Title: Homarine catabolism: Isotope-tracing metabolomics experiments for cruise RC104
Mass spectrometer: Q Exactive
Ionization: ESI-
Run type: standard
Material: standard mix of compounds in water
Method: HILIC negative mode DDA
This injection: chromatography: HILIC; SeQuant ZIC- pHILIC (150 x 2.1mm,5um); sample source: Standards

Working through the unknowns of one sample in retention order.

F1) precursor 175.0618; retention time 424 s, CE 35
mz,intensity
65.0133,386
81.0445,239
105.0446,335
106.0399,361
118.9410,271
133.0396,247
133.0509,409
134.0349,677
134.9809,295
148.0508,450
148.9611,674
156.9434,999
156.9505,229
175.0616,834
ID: Mass differences fit HCN to 148.0508, C2H2O to 133.0509. By mass alone: 105.0446 C6H5N2-, 81.0445 C4H5N2-.

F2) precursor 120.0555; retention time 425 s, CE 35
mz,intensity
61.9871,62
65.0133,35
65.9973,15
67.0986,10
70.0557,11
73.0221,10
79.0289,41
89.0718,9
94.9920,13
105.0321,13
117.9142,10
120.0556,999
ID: By mass alone: 79.0289 C4H3N2-.

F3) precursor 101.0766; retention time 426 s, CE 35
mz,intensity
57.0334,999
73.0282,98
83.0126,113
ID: No annotation. The spectrum may be mixed.

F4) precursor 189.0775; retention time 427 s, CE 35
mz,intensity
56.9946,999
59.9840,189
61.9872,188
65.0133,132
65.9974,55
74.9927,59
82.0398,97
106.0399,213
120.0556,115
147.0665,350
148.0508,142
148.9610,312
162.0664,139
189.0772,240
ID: Mass differences fit HCN to 162.0664, C2H2O to 147.0665.

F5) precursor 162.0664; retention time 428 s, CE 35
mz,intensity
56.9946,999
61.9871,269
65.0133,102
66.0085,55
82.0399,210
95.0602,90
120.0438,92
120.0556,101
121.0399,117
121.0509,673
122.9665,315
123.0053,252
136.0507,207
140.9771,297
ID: Mass differences fit C2H2O to 120.0556. By mass alone: 95.0602 C5H7N2-.

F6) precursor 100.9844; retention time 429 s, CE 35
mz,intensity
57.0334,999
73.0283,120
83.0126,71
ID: Unknown. The spectrum may be mixed.

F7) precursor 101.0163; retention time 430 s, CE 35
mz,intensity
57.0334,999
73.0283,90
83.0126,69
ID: Unassigned. The spectrum may be mixed.

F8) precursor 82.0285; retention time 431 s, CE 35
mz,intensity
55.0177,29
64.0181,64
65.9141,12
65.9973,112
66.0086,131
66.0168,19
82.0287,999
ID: Mass differences fit H2O to 64.0181. By mass alone: 64.0181 C4H2N-, 55.0177 C3H3O-. The spectrum may be mixed.

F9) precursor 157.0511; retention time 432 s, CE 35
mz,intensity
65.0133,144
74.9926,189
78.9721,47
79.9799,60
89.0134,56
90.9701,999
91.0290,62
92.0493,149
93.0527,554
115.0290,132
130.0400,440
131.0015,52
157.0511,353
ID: Ion formula probably C8H5N4-. Another ion of the same compound would help confirm this. The spectrum may be mixed.

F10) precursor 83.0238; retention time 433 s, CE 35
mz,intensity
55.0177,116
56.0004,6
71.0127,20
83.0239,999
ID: Likely formula C3H4N2O ([M-H]-, ion C3H3N2O-).

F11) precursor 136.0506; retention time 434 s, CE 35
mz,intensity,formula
61.9872,279,
65.0132,271,C3HN2- (loss of C3H5NO)
65.9973,203,C3NO- (loss of C3H6N2)
67.0289,337,C3H3N2- (loss of C3H3NO)
81.0445,187,C4H5N2- (loss of C2HNO)
93.0333,402,
94.0400,223,C4H4N3- (loss of C2H2O)
95.0240,235,C4H3N2O- (loss of C2H3N)
96.0317,345,C4H4N2O-•
106.0399,177,C5H4N3- (loss of CH2O)
108.0555,380,C5H6N3- (loss of CO)
109.0393,214,C5H5N2O- (loss of HCN)
118.0398,371,C6H4N3- (loss of H2O)
136.0505,999,precursor
ID: The ion is C6H6N3O-.

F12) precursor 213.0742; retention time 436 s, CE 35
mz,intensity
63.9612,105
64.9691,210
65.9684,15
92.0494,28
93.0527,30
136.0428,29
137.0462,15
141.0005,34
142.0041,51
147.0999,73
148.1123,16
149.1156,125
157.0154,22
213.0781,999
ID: By mass alone: 92.0494 C6H6N-. The spectrum may be mixed.

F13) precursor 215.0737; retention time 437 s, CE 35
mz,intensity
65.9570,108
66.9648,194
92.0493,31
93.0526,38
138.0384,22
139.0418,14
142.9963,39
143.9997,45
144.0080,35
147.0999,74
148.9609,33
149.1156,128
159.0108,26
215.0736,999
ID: Mass differences fit C4H8 to 159.0108.

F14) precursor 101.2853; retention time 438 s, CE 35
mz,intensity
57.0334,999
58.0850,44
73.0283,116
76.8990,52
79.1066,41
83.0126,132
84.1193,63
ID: Unassigned. The spectrum may be mixed.

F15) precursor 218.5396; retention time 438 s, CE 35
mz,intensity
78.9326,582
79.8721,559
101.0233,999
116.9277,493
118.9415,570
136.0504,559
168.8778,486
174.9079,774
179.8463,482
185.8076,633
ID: Reads as inorganic or metal-containing ion.

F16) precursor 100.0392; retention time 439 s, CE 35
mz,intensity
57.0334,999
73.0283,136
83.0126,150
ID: Mass differences fit NH3 to 83.0126, HCN to 73.0283, HNCO to 57.0334. By mass alone: 83.0126 C4H3O2-, 73.0283 C3H5O2-, 57.0334 C3H5O-.

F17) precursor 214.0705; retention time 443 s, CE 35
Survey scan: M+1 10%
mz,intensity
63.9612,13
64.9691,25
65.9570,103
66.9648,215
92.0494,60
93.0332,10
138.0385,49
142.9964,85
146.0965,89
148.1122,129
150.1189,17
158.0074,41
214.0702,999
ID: Mass differences fit C4H8 to 158.0074. By mass alone: 142.9964 C5H3O5-, 92.0494 C6H6N-.

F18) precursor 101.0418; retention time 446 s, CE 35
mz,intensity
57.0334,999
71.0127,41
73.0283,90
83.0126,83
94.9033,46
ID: Unassigned. The spectrum may be mixed.

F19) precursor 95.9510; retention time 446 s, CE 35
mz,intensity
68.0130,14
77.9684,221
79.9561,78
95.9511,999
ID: Reads as inorganic or metal-containing ion.

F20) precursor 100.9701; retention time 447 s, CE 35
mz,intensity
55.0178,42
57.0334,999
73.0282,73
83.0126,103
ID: Not annotated. The spectrum may be mixed.

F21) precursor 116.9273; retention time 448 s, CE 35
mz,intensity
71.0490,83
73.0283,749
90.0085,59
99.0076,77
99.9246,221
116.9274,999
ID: Not annotated. The spectrum may be mixed.

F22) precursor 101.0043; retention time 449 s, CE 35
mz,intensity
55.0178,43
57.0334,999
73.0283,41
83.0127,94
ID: No annotation. The spectrum may be mixed.

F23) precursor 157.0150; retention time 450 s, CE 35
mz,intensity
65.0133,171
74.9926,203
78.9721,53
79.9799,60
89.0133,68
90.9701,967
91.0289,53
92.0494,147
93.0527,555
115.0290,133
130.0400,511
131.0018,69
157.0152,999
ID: By mass alone: 92.0494 C6H6N-, 91.0289 C5H3N2-. The spectrum may be mixed.

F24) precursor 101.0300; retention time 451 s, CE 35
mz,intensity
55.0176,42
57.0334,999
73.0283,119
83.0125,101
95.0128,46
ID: Unassigned. The spectrum may be mixed.

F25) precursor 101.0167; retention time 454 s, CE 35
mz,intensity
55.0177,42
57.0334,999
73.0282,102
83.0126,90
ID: No confident match or formula. The spectrum may be mixed.

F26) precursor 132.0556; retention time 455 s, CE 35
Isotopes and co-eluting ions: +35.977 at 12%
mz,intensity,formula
50.0024,46,C3N- (loss of C4H6N2)
64.0181,70,C4H2N- (loss of C3H4N2)
65.0133,177,C3HN2- (loss of C4H5N)
67.0289,787,C3H3N2- (loss of C4H3N)
81.0446,209,
91.0289,999,C5H3N2- (loss of C2H3N)
105.0446,299,C6H5N2- (loss of HCN)
132.0557,916,precursor
ID: Ion formula probably C7H6N3-. This spectrum alone may not be enough to confirm it.

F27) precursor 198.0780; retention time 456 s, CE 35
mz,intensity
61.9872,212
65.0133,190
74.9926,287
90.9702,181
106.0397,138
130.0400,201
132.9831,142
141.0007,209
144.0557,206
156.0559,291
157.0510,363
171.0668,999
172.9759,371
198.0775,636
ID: Mass differences fit HCN to 171.0668.

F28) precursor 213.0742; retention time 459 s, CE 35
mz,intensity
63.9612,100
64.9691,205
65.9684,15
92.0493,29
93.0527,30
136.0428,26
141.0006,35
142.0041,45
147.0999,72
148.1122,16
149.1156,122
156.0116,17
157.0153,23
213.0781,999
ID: By mass alone: 92.0493 C6H6N-. The spectrum may be mixed.

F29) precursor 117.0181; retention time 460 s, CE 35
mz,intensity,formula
59.0127,45,C2H3O2- acetate or sugar cross-ring ion
71.0491,40,
73.0283,999,C3H5O2- (loss of CO2)
90.0086,87,
99.0076,99,C4H3O3- (loss of H2O)
99.9246,212,
117.0183,223,precursor
ID: [M-H]- of C4H6O4, probably Succinic acid, O=C(O)CCC(=O)O.
Chance of each structure for C4H6O4 [M-H]-: Succinic acid, O=C(O)CCC(=O)O 71% | none of these 29%
